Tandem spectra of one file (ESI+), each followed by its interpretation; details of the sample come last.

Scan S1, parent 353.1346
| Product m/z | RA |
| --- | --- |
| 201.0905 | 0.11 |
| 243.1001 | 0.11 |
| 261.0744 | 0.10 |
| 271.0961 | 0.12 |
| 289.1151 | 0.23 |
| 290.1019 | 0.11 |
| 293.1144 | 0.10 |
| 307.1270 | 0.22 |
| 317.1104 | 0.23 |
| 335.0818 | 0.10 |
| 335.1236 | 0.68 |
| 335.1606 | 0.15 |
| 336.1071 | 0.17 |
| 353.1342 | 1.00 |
Best ion formula, uncertain: C16H21N2O7+. Retention 144 s.
Assigned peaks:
201.0905 C13H13O2+
289.1151 C12H19NO7+•
290.1019 C15H16NO5+ (loss of CH5NO2)
293.1144 C14H17N2O5+ (loss of C2H4O2)
335.1236 C16H19N2O6+ (loss of H2O)
336.1071 C16H18NO7+ (loss of NH3)
353.1342 C16H21N2O7+ precursor

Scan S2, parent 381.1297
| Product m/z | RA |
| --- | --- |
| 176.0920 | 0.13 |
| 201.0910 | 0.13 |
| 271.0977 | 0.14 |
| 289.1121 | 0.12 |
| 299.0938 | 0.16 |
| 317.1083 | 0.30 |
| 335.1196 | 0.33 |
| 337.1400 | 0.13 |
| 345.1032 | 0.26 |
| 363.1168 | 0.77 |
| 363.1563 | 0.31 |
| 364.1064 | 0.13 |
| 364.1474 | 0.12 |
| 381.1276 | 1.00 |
Best ion formula, uncertain: C17H21N2O8+. This scan alone may not settle the call. Retention 139 s.

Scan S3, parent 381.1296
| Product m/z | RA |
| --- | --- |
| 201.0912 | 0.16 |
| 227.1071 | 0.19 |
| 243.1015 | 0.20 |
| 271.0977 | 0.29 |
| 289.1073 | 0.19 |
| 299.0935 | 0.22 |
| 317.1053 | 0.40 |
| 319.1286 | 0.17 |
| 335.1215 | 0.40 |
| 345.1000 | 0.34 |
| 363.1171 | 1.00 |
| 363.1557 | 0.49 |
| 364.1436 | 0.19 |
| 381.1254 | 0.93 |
Formula: undetermined. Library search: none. Retention 157 s.

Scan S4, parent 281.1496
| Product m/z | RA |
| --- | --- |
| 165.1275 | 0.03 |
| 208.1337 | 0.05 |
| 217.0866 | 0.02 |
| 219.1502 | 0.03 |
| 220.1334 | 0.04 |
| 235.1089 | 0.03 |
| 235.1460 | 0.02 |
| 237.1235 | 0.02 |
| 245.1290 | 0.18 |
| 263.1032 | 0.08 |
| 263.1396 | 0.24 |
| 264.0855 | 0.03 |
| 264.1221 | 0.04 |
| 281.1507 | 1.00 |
Best ion formula, uncertain: C14H21N2O4+. Retention 153 s.
Assigned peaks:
165.1275 C11H17O+
208.1337 C12H18NO2+ (loss of C2H3NO2)
217.0866 C13H13O3+ (loss of CH8N2O)
219.1502 C13H19N2O+ (loss of CH2O3)
220.1334 C13H18NO2+ (loss of CH3NO2)
235.1089 C12H15N2O3+ (loss of C2H6O)
237.1235 C12H17N2O3+ (loss of C2H4O)
245.1290 C14H17N2O2+ (loss of 2 H2O)
263.1396 C14H19N2O3+ (loss of H2O)
281.1507 C14H21N2O4+ precursor

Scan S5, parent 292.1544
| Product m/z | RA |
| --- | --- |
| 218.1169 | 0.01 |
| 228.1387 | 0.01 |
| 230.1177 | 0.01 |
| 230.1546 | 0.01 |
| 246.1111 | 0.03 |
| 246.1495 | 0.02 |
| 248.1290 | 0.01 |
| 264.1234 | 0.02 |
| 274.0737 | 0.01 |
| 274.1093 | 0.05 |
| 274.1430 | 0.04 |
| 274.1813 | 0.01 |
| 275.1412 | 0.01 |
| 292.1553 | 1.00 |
Ion formula C16H22NO4+; adduct and structure open. Retention 149 s.
Assigned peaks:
218.1169 C13H16NO2+ (loss of C3H6O2)
228.1387 C15H18NO+ (loss of CH2O2 + H2O)
230.1177 C14H16NO2+ (loss of C2H6O2)
230.1546 C15H20NO+ (loss of CH2O3)
246.1495 C15H20NO2+ (loss of CH2O2)
248.1290 C14H18NO3+ (loss of C2H4O)
264.1234 C14H18NO4+ (loss of C2H4)
274.1430 C16H20NO3+ (loss of H2O)
292.1553 C16H22NO4+ precursor

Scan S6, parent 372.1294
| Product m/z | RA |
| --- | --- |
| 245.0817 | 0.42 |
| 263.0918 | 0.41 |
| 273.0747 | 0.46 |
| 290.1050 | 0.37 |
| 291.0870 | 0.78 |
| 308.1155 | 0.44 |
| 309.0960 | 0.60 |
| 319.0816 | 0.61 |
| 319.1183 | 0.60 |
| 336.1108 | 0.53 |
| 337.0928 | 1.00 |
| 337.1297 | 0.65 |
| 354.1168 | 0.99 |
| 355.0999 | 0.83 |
Ion formula C16H22NO9+; adduct and structure open. Retention 144 s.

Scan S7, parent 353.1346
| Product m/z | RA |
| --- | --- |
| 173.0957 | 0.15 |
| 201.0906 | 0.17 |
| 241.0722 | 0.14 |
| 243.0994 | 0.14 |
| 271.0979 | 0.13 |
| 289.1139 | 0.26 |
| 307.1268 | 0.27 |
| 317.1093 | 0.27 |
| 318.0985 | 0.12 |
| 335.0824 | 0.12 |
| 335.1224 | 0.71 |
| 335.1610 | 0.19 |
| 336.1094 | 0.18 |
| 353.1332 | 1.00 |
Best ion formula, uncertain: C16H21N2O7+. Retention 156 s.

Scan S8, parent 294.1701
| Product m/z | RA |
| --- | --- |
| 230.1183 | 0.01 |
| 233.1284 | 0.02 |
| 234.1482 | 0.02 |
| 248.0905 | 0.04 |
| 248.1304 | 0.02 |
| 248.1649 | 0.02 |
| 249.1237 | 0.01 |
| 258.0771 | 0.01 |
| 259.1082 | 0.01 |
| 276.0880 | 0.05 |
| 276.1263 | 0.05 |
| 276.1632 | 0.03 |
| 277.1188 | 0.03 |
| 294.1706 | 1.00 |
Ion formula C16H24NO4+; adduct and structure open. This scan alone may not settle the call. Retention 154 s.

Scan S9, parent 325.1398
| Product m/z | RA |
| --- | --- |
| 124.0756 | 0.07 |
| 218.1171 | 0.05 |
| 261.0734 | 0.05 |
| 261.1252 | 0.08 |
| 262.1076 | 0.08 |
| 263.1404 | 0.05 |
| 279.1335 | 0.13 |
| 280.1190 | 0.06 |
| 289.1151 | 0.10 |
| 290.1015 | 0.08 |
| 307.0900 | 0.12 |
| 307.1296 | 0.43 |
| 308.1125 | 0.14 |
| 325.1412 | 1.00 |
Ion C15H21N2O6+, likely [M+H]+ of C15H20N2O6; structure open. Retention 140 s.
Assigned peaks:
124.0756 C7H10NO+
218.1171 C13H16NO2+
262.1076 C14H16NO4+ (loss of CH5NO2)
279.1335 C14H19N2O4+ (loss of CH2O2)
280.1190 C14H18NO5+ (loss of CH3NO)
307.1296 C15H19N2O5+ (loss of H2O)
308.1125 C15H18NO6+ (loss of NH3)
325.1412 C15H21N2O6+ precursor

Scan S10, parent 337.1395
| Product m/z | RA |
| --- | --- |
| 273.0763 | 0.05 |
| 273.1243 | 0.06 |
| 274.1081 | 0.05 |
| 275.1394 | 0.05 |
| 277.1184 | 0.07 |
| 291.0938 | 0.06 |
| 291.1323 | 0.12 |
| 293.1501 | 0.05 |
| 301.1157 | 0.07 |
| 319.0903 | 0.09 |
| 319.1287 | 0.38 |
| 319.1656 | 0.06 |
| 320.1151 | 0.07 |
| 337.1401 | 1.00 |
Best ion formula, uncertain: C16H21N2O6+. Retention 156 s.
Assigned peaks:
273.0763 C15H13O5+ (loss of CH8N2O)
273.1243 C15H17N2O3+ (loss of CH2O2 + H2O)
274.1081 C15H16NO4+ (loss of CH5NO2)
275.1394 C15H19N2O3+ (loss of CH2O3)
277.1184 C14H17N2O4+ (loss of C2H4O2)
293.1501 C15H21N2O4+ (loss of CO2)
319.1287 C16H19N2O5+ (loss of H2O)
337.1401 C16H21N2O6+ precursor

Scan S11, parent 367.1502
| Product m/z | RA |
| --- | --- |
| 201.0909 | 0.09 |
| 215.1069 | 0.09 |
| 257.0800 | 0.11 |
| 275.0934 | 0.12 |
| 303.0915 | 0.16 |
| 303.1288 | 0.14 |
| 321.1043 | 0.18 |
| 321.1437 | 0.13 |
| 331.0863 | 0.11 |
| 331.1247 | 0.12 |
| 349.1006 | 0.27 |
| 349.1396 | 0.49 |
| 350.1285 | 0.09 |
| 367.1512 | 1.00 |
Best ion formula, uncertain: C17H23N2O7+. This scan alone may not settle the call. Retention 141 s.

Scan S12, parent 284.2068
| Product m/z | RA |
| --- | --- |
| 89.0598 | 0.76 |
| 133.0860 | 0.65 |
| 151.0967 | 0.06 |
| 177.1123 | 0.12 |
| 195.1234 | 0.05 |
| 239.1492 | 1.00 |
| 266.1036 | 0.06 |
Tentatively 3,6,9,12,15-Pentaoxaheptadecan-1-ol, CCOCCOCCOCCOCCOCCO (C12H26O6, [M+NH4]+). Retention 146 s.
Assigned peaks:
89.0598 C4H9O2+
133.0860 C6H13O3+
151.0967 C6H15O4+
195.1234 C8H19O5+ (loss of C4H11NO)
239.1492 C10H23O6+ (loss of C2H7N)
Ranked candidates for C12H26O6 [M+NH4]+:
3,6,9,12,15-Pentaoxaheptadecan-1-ol, CCOCCOCCOCCOCCOCCO, p=54%
other, p=46%

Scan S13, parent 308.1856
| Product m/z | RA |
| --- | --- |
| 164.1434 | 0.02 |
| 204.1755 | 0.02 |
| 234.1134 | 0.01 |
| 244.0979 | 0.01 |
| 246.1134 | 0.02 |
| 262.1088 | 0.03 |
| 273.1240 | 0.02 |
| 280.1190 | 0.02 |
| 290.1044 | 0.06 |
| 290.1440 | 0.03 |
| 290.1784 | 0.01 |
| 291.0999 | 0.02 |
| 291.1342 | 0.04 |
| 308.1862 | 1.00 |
Best ion formula, uncertain: C17H26NO4+. This scan alone may not settle the call. Retention 143 s.

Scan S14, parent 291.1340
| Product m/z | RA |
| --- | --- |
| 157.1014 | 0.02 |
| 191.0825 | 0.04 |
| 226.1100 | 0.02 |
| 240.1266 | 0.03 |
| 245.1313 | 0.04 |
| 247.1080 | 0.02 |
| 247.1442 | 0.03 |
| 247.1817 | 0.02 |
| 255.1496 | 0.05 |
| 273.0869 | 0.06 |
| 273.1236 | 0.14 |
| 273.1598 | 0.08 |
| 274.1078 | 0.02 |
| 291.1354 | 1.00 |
Best ion formula, uncertain: C15H19N2O4+. This scan alone may not settle the call. Retention 149 s.
Assigned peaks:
157.1014 C12H13+
191.0825 C10H11N2O2+
226.1100 C14H14N2O+•
247.1080 C13H15N2O3+ (loss of C2H4O)
247.1442 C14H19N2O2+ (loss of CO2)
273.1236 C15H17N2O3+ (loss of H2O)
274.1078 C15H16NO4+ (loss of NH3)
291.1354 C15H19N2O4+ precursor

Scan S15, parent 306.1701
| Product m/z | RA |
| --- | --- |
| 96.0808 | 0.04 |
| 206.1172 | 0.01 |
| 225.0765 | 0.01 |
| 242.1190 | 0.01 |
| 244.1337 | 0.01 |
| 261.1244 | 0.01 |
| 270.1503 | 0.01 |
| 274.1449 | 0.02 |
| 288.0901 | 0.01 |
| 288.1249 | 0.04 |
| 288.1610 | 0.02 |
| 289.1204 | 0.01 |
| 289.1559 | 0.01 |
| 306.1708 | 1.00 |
Ion C17H24NO4+, likely [M+H]+ of C17H23NO4; structure open. Retention 144 s.

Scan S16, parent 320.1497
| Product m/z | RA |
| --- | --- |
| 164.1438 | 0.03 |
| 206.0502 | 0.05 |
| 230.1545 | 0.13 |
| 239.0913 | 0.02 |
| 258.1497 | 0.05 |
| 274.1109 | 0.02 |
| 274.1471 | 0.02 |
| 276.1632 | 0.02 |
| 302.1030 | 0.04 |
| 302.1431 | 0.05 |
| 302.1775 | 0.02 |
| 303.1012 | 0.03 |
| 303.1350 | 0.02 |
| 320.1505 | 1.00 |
Best ion formula, uncertain: C17H22NO5+. Retention 143 s.

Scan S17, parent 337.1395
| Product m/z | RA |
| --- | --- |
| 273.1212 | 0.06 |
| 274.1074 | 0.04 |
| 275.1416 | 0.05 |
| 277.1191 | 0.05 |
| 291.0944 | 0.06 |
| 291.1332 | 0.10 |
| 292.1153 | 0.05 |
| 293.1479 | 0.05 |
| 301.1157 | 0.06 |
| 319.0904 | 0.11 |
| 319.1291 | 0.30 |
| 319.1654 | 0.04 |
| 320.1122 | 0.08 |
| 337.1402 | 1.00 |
Best ion formula, uncertain: C16H21N2O6+. Retention 149 s.
Assigned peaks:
273.1212 C12H19NO6+•
274.1074 C15H16NO4+ (loss of CH5NO2)
277.1191 C14H17N2O4+ (loss of C2H4O2)
291.1332 C15H19N2O4+ (loss of CH2O2)
319.1291 C16H19N2O5+ (loss of H2O)
320.1122 C16H18NO6+ (loss of NH3)
337.1402 C16H21N2O6+ precursor

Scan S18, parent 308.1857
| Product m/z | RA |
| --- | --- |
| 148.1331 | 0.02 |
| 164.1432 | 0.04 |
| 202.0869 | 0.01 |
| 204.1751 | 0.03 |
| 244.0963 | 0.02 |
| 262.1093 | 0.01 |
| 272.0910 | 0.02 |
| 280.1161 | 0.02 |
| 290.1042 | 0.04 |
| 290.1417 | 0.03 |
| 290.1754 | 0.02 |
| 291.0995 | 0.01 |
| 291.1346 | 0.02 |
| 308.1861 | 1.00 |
Best ion formula, uncertain: C17H26NO4+. This scan alone may not settle the call. Retention 151 s.

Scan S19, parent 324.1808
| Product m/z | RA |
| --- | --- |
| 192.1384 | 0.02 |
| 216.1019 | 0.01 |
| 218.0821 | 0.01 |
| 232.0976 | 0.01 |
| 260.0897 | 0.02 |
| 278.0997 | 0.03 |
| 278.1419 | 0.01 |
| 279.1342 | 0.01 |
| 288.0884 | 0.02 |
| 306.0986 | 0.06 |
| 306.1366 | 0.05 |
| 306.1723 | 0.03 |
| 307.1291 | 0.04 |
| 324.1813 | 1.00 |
Best ion formula, uncertain: C17H26NO5+. This scan alone may not settle the call. Retention 143 s.

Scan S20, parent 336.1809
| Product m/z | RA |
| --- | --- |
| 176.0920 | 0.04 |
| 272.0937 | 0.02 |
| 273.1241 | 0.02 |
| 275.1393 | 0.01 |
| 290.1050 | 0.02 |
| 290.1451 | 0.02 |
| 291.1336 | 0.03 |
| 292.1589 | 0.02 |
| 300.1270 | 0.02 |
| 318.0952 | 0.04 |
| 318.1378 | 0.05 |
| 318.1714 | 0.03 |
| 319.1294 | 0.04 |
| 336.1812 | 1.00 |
Best ion formula, uncertain: C18H26NO5+. This scan alone may not settle the call. Retention 142 s.

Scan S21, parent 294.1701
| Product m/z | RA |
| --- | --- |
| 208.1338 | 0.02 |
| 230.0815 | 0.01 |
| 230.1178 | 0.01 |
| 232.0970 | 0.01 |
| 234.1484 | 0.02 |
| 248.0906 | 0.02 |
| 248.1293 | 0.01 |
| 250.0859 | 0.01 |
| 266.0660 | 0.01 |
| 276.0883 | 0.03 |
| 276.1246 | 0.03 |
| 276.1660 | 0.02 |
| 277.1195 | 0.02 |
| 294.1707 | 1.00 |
Best ion formula, uncertain: C16H24NO4+. Retention 141 s.

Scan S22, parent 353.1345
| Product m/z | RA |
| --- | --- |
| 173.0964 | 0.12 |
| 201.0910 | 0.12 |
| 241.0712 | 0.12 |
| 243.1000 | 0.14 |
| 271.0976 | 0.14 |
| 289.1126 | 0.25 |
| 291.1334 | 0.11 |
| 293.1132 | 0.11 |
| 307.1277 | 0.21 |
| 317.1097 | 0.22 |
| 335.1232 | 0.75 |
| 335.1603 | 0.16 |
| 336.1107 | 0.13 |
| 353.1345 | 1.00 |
Best ion formula, uncertain: C16H21N2O7+. Retention 150 s.
Assigned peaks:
173.0964 C12H13O+
201.0910 C13H13O2+
241.0712 C11H13O6+
291.1334 C15H19N2O4+ (loss of CH2O3)
293.1132 C14H17N2O5+ (loss of C2H4O2)
335.1232 C16H19N2O6+ (loss of H2O)
353.1345 C16H21N2O7+ precursor

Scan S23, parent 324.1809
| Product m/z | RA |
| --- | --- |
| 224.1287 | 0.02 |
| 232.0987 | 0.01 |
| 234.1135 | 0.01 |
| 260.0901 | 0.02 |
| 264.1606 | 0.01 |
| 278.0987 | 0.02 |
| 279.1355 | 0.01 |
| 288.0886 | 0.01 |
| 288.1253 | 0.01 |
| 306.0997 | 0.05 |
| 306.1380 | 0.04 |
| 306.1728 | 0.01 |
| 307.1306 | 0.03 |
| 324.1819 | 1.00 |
Best ion formula, uncertain: C17H26NO5+. This scan alone may not settle the call. Retention 136 s.

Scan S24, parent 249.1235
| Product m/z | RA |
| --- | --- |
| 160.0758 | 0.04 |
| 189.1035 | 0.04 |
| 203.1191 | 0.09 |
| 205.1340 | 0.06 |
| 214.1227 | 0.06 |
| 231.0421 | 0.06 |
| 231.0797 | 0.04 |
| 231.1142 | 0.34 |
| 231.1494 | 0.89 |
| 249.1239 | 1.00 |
Best ion formula, uncertain: C13H17N2O3+. Retention 147 s.

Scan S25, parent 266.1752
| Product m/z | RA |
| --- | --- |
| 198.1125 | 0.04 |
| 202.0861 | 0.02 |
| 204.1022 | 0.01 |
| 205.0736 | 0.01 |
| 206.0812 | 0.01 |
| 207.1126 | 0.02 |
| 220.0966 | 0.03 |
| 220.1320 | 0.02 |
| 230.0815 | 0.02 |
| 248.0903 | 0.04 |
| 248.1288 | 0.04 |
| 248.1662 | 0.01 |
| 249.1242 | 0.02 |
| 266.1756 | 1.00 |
Ion formula C15H24NO3+; adduct and structure open. This scan alone may not settle the call. Retention 140 s.

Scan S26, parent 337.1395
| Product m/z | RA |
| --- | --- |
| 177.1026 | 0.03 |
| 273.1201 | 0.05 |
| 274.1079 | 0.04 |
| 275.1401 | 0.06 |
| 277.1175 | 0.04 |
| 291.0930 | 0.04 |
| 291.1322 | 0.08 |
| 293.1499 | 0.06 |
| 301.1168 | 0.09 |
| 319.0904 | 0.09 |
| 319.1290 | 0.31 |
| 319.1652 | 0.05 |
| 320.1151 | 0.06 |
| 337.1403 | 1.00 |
Best ion formula, uncertain: C16H21N2O6+. Retention 143 s.
Assigned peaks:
177.1026 C10H13N2O+
273.1201 C12H19NO6+•
274.1079 C15H16NO4+ (loss of CH5NO2)
275.1401 C15H19N2O3+ (loss of CH2O3)
277.1175 C14H17N2O4+ (loss of C2H4O2)
293.1499 C15H21N2O4+ (loss of CO2)
319.1290 C16H19N2O5+ (loss of H2O)
337.1403 C16H21N2O6+ precursor

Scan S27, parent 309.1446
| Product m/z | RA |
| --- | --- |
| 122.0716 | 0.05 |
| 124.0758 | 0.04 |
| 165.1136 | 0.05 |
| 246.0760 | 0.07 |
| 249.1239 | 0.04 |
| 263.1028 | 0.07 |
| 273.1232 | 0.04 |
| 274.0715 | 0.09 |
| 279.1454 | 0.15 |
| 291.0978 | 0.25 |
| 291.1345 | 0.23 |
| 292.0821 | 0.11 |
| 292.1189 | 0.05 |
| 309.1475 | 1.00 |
Precursor loses NH3 to 292.1189, H2O to 291.1345, 2 H2O to 273.1232, C2H6O to 263.1028. By mass alone: 165.1136 C8H13N4+, 124.0758 C7H10NO+, 122.0716 C6H8N3+. Formula: undetermined. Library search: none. Retention 139 s.

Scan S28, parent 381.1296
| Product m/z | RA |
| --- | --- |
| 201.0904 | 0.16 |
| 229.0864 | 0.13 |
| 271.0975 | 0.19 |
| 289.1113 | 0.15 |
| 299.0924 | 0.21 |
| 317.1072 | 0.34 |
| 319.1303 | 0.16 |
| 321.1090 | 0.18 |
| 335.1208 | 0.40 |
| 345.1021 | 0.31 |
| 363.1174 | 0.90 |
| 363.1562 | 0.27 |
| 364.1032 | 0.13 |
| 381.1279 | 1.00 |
Best ion formula, uncertain: C17H21N2O8+. This scan alone may not settle the call. Retention 145 s.

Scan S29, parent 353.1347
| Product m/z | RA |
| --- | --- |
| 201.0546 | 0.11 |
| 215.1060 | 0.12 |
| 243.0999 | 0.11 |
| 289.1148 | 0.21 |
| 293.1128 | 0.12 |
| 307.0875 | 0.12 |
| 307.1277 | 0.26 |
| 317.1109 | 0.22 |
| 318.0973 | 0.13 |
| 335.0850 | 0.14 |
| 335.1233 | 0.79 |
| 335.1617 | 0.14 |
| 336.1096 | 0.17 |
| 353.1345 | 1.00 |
Best ion formula, uncertain: C16H21N2O7+. Retention 137 s.
Assigned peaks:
201.0546 C12H9O3+
215.1060 C14H15O2+
293.1128 C14H17N2O5+ (loss of C2H4O2)
318.0973 C16H16NO6+ (loss of H2O + NH3)
335.1233 C16H19N2O6+ (loss of H2O)
353.1345 C16H21N2O7+ precursor

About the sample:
Source given for the study: environmental samples
Instrument: Q Exactive
Run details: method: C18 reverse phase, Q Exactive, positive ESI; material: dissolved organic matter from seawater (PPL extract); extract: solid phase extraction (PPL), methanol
Project: Lab ETNP 2017 and 2018
Tags: DOM, marine metabolomes
Accession: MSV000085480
